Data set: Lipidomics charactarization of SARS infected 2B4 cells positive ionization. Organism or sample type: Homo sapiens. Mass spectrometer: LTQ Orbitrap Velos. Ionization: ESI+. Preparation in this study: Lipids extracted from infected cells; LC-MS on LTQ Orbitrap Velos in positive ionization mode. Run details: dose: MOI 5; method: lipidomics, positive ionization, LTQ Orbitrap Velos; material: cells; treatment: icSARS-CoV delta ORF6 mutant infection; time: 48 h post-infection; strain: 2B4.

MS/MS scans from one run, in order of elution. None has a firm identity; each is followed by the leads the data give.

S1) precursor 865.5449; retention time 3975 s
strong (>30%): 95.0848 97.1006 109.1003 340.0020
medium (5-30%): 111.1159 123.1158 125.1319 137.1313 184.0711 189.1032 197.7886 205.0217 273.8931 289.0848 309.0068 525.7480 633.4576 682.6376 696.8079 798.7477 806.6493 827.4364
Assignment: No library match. No confident formula. Fragments with one fitting formula: 137.1313 C10H17+, 125.1319 C9H17+, 123.1158 C9H15+, 111.1159 C8H15+, 109.1003 C8H13+, 97.1006 C7H13+, 95.0848 C7H11+.

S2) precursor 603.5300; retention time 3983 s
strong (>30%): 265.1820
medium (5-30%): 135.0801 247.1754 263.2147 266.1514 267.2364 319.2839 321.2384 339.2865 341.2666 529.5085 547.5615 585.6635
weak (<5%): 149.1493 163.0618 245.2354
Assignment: Tentative composition C39H71O4+.

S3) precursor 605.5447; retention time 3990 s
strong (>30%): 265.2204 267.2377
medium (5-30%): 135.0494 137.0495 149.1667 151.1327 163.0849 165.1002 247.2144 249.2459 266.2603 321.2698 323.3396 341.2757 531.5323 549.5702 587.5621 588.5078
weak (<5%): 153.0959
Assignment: Ion formula C39H73O4+; adduct and structure open. This scan alone may not settle the call.

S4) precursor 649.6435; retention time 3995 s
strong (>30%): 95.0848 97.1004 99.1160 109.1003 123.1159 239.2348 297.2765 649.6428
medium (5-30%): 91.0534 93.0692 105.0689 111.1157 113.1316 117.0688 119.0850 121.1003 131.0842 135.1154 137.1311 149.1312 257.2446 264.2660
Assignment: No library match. Ranked ion formulas (unconfirmed): C43H85O3+ 0.88. Top candidate: [M+H]+ of C43H84O3. Assuming C43H85O3+: fragments: 297.2765 C19H37O2+, 257.2446 C16H33O2+, 239.2348 C16H31O+, 149.1312 C11H17+, 137.1311 C10H17+, 135.1154 C10H15+, 131.0842 C10H11+, 123.1159 C9H15+, 121.1003 C9H13+, 119.0850 C9H11+, 117.0688 C9H9+, 113.1316 C8H17+, 111.1157 C8H15+, 109.1003 C8H13+, 105.0689 C8H9+, 99.1160 C7H15+, 97.1004 C7H13+, 95.0848 C7H11+, 93.0692 C7H9+, 91.0534 C7H7+.

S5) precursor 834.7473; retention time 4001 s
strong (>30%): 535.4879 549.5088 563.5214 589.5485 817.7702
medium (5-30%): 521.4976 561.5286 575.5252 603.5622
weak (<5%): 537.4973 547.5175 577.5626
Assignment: Tentative composition C52H100NO6+. This scan alone may not settle the call.
Assigned peaks: 589.5485 C39H73O3+

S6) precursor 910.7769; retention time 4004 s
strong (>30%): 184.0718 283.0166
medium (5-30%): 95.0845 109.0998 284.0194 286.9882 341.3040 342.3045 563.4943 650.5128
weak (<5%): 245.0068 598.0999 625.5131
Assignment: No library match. No confident formula. Fragments with one fitting formula: 109.0998 C8H13+, 95.0845 C7H11+.

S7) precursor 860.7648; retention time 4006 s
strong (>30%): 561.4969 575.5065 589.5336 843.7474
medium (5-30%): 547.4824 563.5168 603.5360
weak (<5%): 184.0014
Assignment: Ion formula C54H102NO6+; adduct and structure open. This scan alone may not settle the call.
Assigned peaks: 589.5336 C35H73O6+

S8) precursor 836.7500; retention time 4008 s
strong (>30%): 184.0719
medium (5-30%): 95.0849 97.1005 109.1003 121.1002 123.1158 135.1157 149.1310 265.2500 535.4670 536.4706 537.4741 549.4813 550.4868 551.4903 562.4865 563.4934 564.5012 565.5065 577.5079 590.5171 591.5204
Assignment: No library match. No confident formula. Fragments with one fitting formula: 149.1310 C11H17+, 135.1157 C10H15+, 123.1158 C9H15+, 121.1002 C9H13+, 109.1003 C8H13+, 97.1005 C7H13+, 95.0849 C7H11+.
